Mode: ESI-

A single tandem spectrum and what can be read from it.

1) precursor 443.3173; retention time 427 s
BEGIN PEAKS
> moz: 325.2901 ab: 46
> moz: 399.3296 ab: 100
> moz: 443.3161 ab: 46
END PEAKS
Ion formula C28H43O4-; adduct and structure open. This scan alone may not settle the call.
